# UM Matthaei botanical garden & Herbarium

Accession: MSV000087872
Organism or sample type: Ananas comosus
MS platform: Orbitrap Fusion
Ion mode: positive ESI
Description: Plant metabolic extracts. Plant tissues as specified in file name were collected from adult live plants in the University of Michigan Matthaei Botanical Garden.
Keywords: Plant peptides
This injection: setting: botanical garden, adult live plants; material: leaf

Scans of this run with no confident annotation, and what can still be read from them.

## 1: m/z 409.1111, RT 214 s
over 60%:
185.0421 [C6H10NaO5+]; 409.1118 [precursor]
25 to 60%:
247.0577 [C11H12NaO5+]
5 to 25%:
391.1501
up to 5%:
86.0970; 129.0182; 199.0371 [C10H8NaO3+]; 203.0526; 233.0270 [C6H10NaO8+]; 265.0695
-> Tentatively Sinapoylhexoside, COc1cc(C=CC(=O)OC2OC(CO)C(O)C(O)C2O)cc(OC)c1O or a related isomer (C17H22O10, [M+Na]+). Confidence 0.63.
Candidates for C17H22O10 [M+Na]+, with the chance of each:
Sinapoylhexoside, COc1cc(C=CC(=O)OC2OC(CO)C(O)C(O)C2O)cc(OC)c1O: 0.12
Sinapic acid O-glucoside, COc1cc(C=CC(=O)O)cc(OC)c1OC1OC(CO)C(O)C(O)C1O: 0.07
none of these: 0.81

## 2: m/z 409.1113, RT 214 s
over 60%:
185.0421 [C6H10NaO5+]; 409.1122 [precursor]
25 to 60%:
247.0578 [C11H12NaO5+]
5 to 25%:
391.1501
up to 5%:
86.0972; 129.0188; 199.0364; 233.0277 [C6H10NaO8+]; 265.0689; 373.1420
-> Tentatively Sinapoylhexoside, COc1cc(C=CC(=O)OC2OC(CO)C(O)C(O)C2O)cc(OC)c1O or a related isomer (C17H22O10, [M+Na]+). Confidence 0.63.
Candidates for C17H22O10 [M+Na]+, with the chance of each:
Sinapoylhexoside, COc1cc(C=CC(=O)OC2OC(CO)C(O)C(O)C2O)cc(OC)c1O: 0.12
Sinapic acid O-glucoside, COc1cc(C=CC(=O)O)cc(OC)c1OC1OC(CO)C(O)C(O)C1O: 0.07
none of these: 0.81

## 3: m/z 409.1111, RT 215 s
over 60%:
185.0421 [C6H10NaO5+]; 409.1113 [precursor]
25 to 60%:
247.0579 [C11H12NaO5+]
up to 5%:
86.0969; 129.0181; 147.0293; 203.0527 [C6H12NaO6+]; 233.0269 [C6H10NaO8+]; 247.0836; 265.0682
-> Tentatively Sinapoylhexoside, COc1cc(C=CC(=O)OC2OC(CO)C(O)C(O)C2O)cc(OC)c1O or a related isomer (C17H22O10, [M+Na]+). Confidence 0.64.
Candidates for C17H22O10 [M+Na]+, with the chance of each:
Sinapoylhexoside, COc1cc(C=CC(=O)OC2OC(CO)C(O)C(O)C2O)cc(OC)c1O: 0.12
Sinapic acid O-glucoside, COc1cc(C=CC(=O)O)cc(OC)c1OC1OC(CO)C(O)C(O)C1O: 0.07
none of these: 0.81

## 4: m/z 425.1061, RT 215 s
over 60%:
425.1059 [precursor]
5 to 25%:
249.0737 [C11H14NaO5+]; 381.1147 [C16H22NaO9+ loss of CO2]
up to 5%:
101.0183; 115.9665; 116.9293; 139.1639
-> Likely formula C17H22O11 ([M+Na]+, ion C17H22NaO11+). A better scan would help confirm this. Confidence 0.92.

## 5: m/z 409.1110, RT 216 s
over 60%:
185.0421 [C6H10NaO5+]; 409.1118 [precursor]
25 to 60%:
247.0577 [C11H12NaO5+]
up to 5%:
86.0973; 129.0191; 265.0685
-> Tentatively Sinapoylhexoside, COc1cc(C=CC(=O)OC2OC(CO)C(O)C(O)C2O)cc(OC)c1O or a related isomer (C17H22O10, [M+Na]+). Confidence 0.64.
Candidates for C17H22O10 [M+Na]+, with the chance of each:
Sinapoylhexoside, COc1cc(C=CC(=O)OC2OC(CO)C(O)C(O)C2O)cc(OC)c1O: 0.13
Sinapic acid O-glucoside, COc1cc(C=CC(=O)O)cc(OC)c1OC1OC(CO)C(O)C(O)C1O: 0.07
none of these: 0.80

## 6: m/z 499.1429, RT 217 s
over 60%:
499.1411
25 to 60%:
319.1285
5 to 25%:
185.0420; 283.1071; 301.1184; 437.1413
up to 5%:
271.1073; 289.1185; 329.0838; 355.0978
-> Composition C20H28NaO13+; not identified further. A better scan would help confirm this.

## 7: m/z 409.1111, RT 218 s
over 60%:
409.1104 [precursor]
25 to 60%:
185.0421 [C6H10NaO5+]; 247.0576 [C11H12NaO5+]
up to 5%:
86.0969; 129.0182; 203.0524; 233.1650; 234.1677; 265.0677
-> Tentatively Sinapoylhexoside, COc1cc(C=CC(=O)OC2OC(CO)C(O)C(O)C2O)cc(OC)c1O or a related isomer (C17H22O10, [M+Na]+). Confidence 0.64.
Candidates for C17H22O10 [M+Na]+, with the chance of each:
Sinapoylhexoside, COc1cc(C=CC(=O)OC2OC(CO)C(O)C(O)C2O)cc(OC)c1O: 0.12
Sinapic acid O-glucoside, COc1cc(C=CC(=O)O)cc(OC)c1OC1OC(CO)C(O)C(O)C1O: 0.07
none of these: 0.81

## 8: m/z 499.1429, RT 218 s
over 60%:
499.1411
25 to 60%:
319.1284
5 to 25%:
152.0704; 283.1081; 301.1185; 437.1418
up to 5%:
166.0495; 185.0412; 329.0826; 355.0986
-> Composition C20H28NaO13+; not identified further. A better scan would help confirm this.

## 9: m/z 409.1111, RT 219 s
over 60%:
409.1105 [precursor]
25 to 60%:
185.0421 [C6H10NaO5+]; 247.0577 [C11H12NaO5+]
up to 5%:
86.0969; 200.1392; 265.0680
-> Tentatively Sinapoylhexoside, COc1cc(C=CC(=O)OC2OC(CO)C(O)C(O)C2O)cc(OC)c1O or a related isomer (C17H22O10, [M+Na]+). Confidence 0.64.
Candidates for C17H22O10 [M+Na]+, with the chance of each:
Sinapoylhexoside, COc1cc(C=CC(=O)OC2OC(CO)C(O)C(O)C2O)cc(OC)c1O: 0.13
Sinapic acid O-glucoside, COc1cc(C=CC(=O)O)cc(OC)c1OC1OC(CO)C(O)C(O)C1O: 0.07
none of these: 0.80

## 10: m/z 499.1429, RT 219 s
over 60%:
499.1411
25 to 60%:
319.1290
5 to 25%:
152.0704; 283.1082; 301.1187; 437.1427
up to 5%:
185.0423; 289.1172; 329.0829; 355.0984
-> Composition C20H28NaO13+; not identified further. A better scan would help confirm this.

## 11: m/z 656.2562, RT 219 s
over 60%:
209.0809 [C11H13O4+]; 223.0603 [C11H11O5+]
25 to 60%:
385.1139 [C17H21O10+]
5 to 25%:
177.0547 [C10H9O3+]; 181.0863 [C10H13O3+]; 191.0702 [C11H11O3+]; 207.0653 [C11H11O4+]; 210.0891 [C11H14O4+•]
up to 5%:
149.0600 [C9H9O2+]; 648.7344
-> Ion formula probably C30H42NO15+. Confidence 0.57.

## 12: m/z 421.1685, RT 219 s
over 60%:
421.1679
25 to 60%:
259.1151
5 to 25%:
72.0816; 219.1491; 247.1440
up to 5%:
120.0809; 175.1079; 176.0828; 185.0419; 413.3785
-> Mass differences fit C6H10O5 to 259.1151. Fragments with one fitting formula: 120.0809 C8H10N+, 72.0816 C4H10N+. Commonly read as 120.0809 (phenylalanine immonium), though other structures fit.

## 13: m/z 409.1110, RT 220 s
over 60%:
409.1104 [precursor]
25 to 60%:
185.0421 [C6H10NaO5+]; 247.0576 [C11H12NaO5+]
up to 5%:
86.0972; 120.0807; 127.0387; 200.1408; 203.0518; 265.0687 [C11H14NaO6+]
-> Tentatively Sinapoylhexoside, COc1cc(C=CC(=O)OC2OC(CO)C(O)C(O)C2O)cc(OC)c1O or a related isomer (C17H22O10, [M+Na]+). Confidence 0.64.
Candidates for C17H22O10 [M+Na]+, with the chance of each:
Sinapoylhexoside, COc1cc(C=CC(=O)OC2OC(CO)C(O)C(O)C2O)cc(OC)c1O: 0.12
Sinapic acid O-glucoside, COc1cc(C=CC(=O)O)cc(OC)c1OC1OC(CO)C(O)C(O)C1O: 0.07
none of these: 0.81

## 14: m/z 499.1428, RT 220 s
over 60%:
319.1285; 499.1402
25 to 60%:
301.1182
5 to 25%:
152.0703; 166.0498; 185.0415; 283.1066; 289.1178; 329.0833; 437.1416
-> Composition C20H28NaO13+; not identified further. A better scan would help confirm this.

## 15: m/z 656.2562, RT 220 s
over 60%:
209.0807 [C11H13O4+]; 223.0600 [C11H11O5+]
25 to 60%:
385.1131 [C17H21O10+]
5 to 25%:
177.0546 [C10H9O3+]; 181.0860 [C10H13O3+]; 191.0698 [C11H11O3+]; 207.0656 [C11H11O4+]; 210.0891; 288.7216; 452.8873
-> Likely formula C30H38O15 ([M+NH4]+, ion C30H42NO15+). Confidence 0.81.

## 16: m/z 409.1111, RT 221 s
over 60%:
409.1104 [precursor]
25 to 60%:
185.0421 [C6H10NaO5+]; 247.0576 [C11H12NaO5+]
up to 5%:
247.0836; 265.0682 [C11H14NaO6+]
-> Tentatively Sinapoylhexoside, COc1cc(C=CC(=O)OC2OC(CO)C(O)C(O)C2O)cc(OC)c1O or a related isomer (C17H22O10, [M+Na]+). Confidence 0.64.
Candidates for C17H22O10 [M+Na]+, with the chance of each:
Sinapoylhexoside, COc1cc(C=CC(=O)OC2OC(CO)C(O)C(O)C2O)cc(OC)c1O: 0.13
Sinapic acid O-glucoside, COc1cc(C=CC(=O)O)cc(OC)c1OC1OC(CO)C(O)C(O)C1O: 0.07
none of these: 0.80

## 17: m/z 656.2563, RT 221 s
over 60%:
223.0600 [C11H11O5+]
25 to 60%:
209.0808 [C11H13O4+]; 385.1140 [C17H21O10+]
5 to 25%:
177.0553 [C10H9O3+]; 181.0857 [C10H13O3+]; 207.0645 [C11H11O4+]; 210.0883 [C11H14O4+•]; 224.1131 [C8H18NO6+]
up to 5%:
192.0784; 596.9785
-> Ion formula probably C30H42NO15+. Confidence 0.57.

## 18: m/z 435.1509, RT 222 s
over 60%:
129.0547 [C6H9O3+]
5 to 25%:
85.0288 [C4H5O2+]; 103.0392 [C4H7O3+]; 127.0391; 145.0496 [C6H9O4+]; 163.0597 [C6H11O5+]; 345.1250
up to 5%:
97.0292 [C5H5O2+]; 99.0448; 269.1057
-> Likely formula C18H26O12 ([M+H]+, ion C18H27O12+). Likely class: Saccharolipids. Confidence 0.77.
Candidates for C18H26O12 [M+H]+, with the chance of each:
CC1=C(OC2OC(COC(=O)CC(C)(O)CC(=O)O)C(O)C(O)C2O)C(=O)C(C)O1 (in silico): 0.12
none of these: 0.88

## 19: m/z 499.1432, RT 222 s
over 60%:
499.1412 [precursor]
5 to 25%:
185.0422 [C6H10NaO5+]; 301.1183; 319.1289; 329.0838 [C12H18NaO9+]; 437.1417 [C19H26NaO10+ loss of CH2O3]
up to 5%:
192.0392 [C8H9NaO4+•]; 193.0471 [C8H10NaO4+]; 283.1087; 439.1220 [C18H24NaO11+ loss of C2H4O2]
-> Tentatively COc1cc(O)cc(OC)c1OC1OC(COC(=O)CC(C)(O)CC(=O)O)C(O)C(O)C1O or a related isomer (C20H28O13, [M+Na]+). Likely class: Saccharolipids. Confidence 0.51.
Candidates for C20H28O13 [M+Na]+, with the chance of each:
COc1cc(O)cc(OC)c1OC1OC(COC(=O)CC(C)(O)CC(=O)O)C(O)C(O)C1O: 0.24
COc1cc(OC2OC(COC(=O)CC(C)(O)CC(=O)O)C(O)C(O)C2O)cc(OC)c1O (in silico): 0.03
none of these: 0.73

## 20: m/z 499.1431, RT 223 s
over 60%:
499.1420 [precursor]
5 to 25%:
185.0421 [C6H10NaO5+]; 319.1286; 329.0841 [C12H18NaO9+]; 437.1423 [C19H26NaO10+ loss of CH2O3]
up to 5%:
192.0391 [C8H9NaO4+•]; 193.0467 [C8H10NaO4+]; 301.1175; 355.1003 [C14H20NaO9+]; 439.1201 [C18H24NaO11+ loss of C2H4O2]
-> Tentatively COc1cc(O)cc(OC)c1OC1OC(COC(=O)CC(C)(O)CC(=O)O)C(O)C(O)C1O or a related isomer (C20H28O13, [M+Na]+). Likely class: Saccharolipids. Confidence 0.51.
Candidates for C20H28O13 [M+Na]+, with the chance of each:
COc1cc(O)cc(OC)c1OC1OC(COC(=O)CC(C)(O)CC(=O)O)C(O)C(O)C1O: 0.24
COc1cc(OC2OC(COC(=O)CC(C)(O)CC(=O)O)C(O)C(O)C2O)cc(OC)c1O (in silico): 0.03
none of these: 0.73

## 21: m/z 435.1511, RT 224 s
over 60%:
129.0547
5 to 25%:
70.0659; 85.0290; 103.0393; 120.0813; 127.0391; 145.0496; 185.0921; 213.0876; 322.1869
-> Fragments with one fitting formula: 129.0547 C6H9O3+, 120.0813 C8H10N+, 103.0393 C4H7O3+, 85.0290 C4H5O2+, 70.0659 C4H8N+. Commonly read as 120.0813 (phenylalanine immonium), though other structures fit. Tentative formulas, best first: C19H23N4O8+ (score 0.25, explains 85%).

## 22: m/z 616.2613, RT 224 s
over 60%:
167.0703 [C9H11O3+]; 383.1489
25 to 60%:
205.0866 [C12H13O3+]; 330.1104 [C18H18O6+•]; 401.1605
5 to 25%:
217.0860 [C13H13O3+]; 247.0969 [C14H15O4+]; 323.1281 [C20H19O4+]; 351.1229; 371.1490
-> Likely formula C28H38O14 ([M+NH4]+, ion C28H42NO14+). Likely class: Lignan glycosides. Confidence 0.97.

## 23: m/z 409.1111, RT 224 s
over 60%:
247.0576 [C11H12NaO5+]; 409.1101 [precursor]
25 to 60%:
185.0420 [C6H10NaO5+]
up to 5%:
265.0686; 293.0912; 311.0998
-> Tentatively Sinapic acid O-glucoside, COc1cc(C=CC(=O)O)cc(OC)c1OC1OC(CO)C(O)C(O)C1O or a related isomer (C17H22O10, [M+Na]+). Confidence 0.50.

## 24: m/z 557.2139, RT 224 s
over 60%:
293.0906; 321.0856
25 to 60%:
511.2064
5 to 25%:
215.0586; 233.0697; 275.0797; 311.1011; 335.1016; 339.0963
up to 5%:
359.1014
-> Tentative formulas, best first: C28H33N2O10+ (score 0.41, explains 89%).

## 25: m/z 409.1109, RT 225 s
over 60%:
247.0576 [C11H12NaO5+]; 409.1100 [precursor]
25 to 60%:
185.0421 [C6H10NaO5+]
up to 5%:
293.0918
-> Likely formula C17H22O10 ([M+Na]+, ion C17H22NaO10+). Confidence 0.86.
Candidates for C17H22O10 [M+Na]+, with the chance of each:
COOc1ccc(C=CC(=O)OC2OC(CO)C(O)C(O)C2O)cc1OC: 0.37
Sinapic acid O-glucoside, COc1cc(C=CC(=O)O)cc(OC)c1OC1OC(CO)C(O)C(O)C1O: 0.04
Sinapoylhexoside, COc1cc(C=CC(=O)OC2OC(CO)C(O)C(O)C2O)cc(OC)c1O: 0.04
none of these: 0.55

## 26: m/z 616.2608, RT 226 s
over 60%:
383.1488
25 to 60%:
167.0703 [C9H11O3+]; 205.0859 [C12H13O3+]; 217.0860 [C13H13O3+]; 330.1097 [C18H18O6+•]; 401.1599
5 to 25%:
247.0962 [C14H15O4+]; 323.1277 [C20H19O4+]; 331.1175 [C18H19O6+]; 351.1223
-> Likely formula C28H38O14 ([M+NH4]+, ion C28H42NO14+). Likely class: Lignan glycosides. Confidence 1.00.

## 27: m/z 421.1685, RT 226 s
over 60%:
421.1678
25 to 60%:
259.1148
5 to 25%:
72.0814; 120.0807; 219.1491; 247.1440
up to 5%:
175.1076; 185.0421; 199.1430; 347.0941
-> Mass differences fit C6H10O5 to 259.1148. Fragments with one fitting formula: 120.0807 C8H10N+, 72.0814 C4H10N+. Commonly read as 120.0807 (phenylalanine immonium), though other structures fit.

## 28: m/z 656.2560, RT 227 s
over 60%:
209.0808 [C11H13O4+]; 223.0601 [C11H11O5+]
5 to 25%:
149.0598 [C9H9O2+]; 177.0546 [C10H9O3+]; 179.0705 [C10H11O3+]; 181.0854 [C10H13O3+]; 193.0860 [C11H13O3+]; 210.0881 [C11H14O4+•]; 385.1122 [C17H21O10+]
up to 5%:
191.0704 [C11H11O3+]
-> Ion formula probably C30H42NO15+. Confidence 0.57.

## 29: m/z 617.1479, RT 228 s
over 60%:
599.1372 [C27H28NaO14+ loss of H2O]; 617.1470 [precursor]
25 to 60%:
455.0963 [C21H20NaO10+]
5 to 25%:
437.0849 [C21H18NaO9+]; 479.0933 [C23H20NaO10+]; 497.1050 [C23H22NaO11+]; 509.1046 [C24H22NaO11+]; 527.1113; 563.1155; 581.1257
-> [M+Na]+ of C27H30O15, probably Vicenin 2, O=c1cc(-c2ccc(O)cc2)oc2c(C3OC(CO)C(O)C(O)C3O)c(O)c(C3OC(CO)C(O)C(O)C3O)c(O)c12. Likely class: Flavonoids. Confidence 0.80.
Candidates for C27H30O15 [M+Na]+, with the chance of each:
Vicenin 2, O=c1cc(-c2ccc(O)cc2)oc2c(C3OC(CO)C(O)C(O)C3O)c(O)c(C3OC(CO)C(O)C(O)C3O)c(O)c12: 0.80
O=c1c(-c2ccc(O)cc2)coc2c(C3OC(CO)C(O)C(O)C3O)c(O)c(C3OC(CO)C(O)C(O)C3O)c(O)c12: 0.04
none of these: 0.16

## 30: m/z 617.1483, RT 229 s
over 60%:
599.1373 [C27H28NaO14+ loss of H2O]; 617.1473 [precursor]
25 to 60%:
497.1055 [C23H22NaO11+]; 581.1275
5 to 25%:
455.0949 [C21H20NaO10+]; 479.0962; 491.0974; 509.1052 [C24H22NaO11+]; 527.1173; 563.1143
-> [M+Na]+ of C27H30O15, probably Vicenin 2, O=c1cc(-c2ccc(O)cc2)oc2c(C3OC(CO)C(O)C(O)C3O)c(O)c(C3OC(CO)C(O)C(O)C3O)c(O)c12. Likely class: Flavonoids. Confidence 0.83.
Candidates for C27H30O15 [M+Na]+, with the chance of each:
Vicenin 2, O=c1cc(-c2ccc(O)cc2)oc2c(C3OC(CO)C(O)C(O)C3O)c(O)c(C3OC(CO)C(O)C(O)C3O)c(O)c12: 0.83
O=c1c(-c2ccc(O)cc2)coc2c(C3OC(CO)C(O)C(O)C3O)c(O)c(C3OC(CO)C(O)C(O)C3O)c(O)c12: 0.04
none of these: 0.13

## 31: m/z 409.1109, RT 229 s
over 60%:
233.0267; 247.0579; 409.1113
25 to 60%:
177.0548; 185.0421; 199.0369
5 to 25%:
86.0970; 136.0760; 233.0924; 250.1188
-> Mass differences fit C6H10O5 to 247.0579. Fragments with one fitting formula: 136.0760 C8H10NO+, 86.0970 C5H12N+. Commonly read as 136.0760 (tyrosine immonium), though other structures fit.

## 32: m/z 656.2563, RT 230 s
over 60%:
209.0809 [C11H13O4+]; 385.1128 [C17H21O10+]
25 to 60%:
210.0885 [C11H14O4+•]; 223.0605 [C11H11O5+]
5 to 25%:
149.0604 [C9H9O2+]; 167.0702 [C9H11O3+]; 177.0548 [C10H9O3+]; 181.0858 [C10H13O3+]; 207.0650 [C11H11O4+]; 224.1131 [C8H18NO6+]
-> Likely formula C30H38O15 ([M+NH4]+, ion C30H42NO15+). Confidence 0.82.

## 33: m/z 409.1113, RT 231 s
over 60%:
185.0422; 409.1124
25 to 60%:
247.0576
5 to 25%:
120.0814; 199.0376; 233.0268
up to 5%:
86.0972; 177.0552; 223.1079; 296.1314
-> Mass differences fit C6H10O5 to 247.0576. Fragments with one fitting formula: 120.0814 C8H10N+, 86.0972 C5H12N+.

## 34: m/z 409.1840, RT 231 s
over 60%:
409.1831 [precursor]
5 to 25%:
185.0421 [C6H10NaO5+]; 247.0575 [C11H12NaO5+]
up to 5%:
120.0812; 177.0543 [C10H9O3+]; 199.0368; 203.0521; 223.1076; 233.0268 [C6H10NaO8+]; 310.8459
-> Ion formula probably C19H30NaO8+. Confidence 0.67.
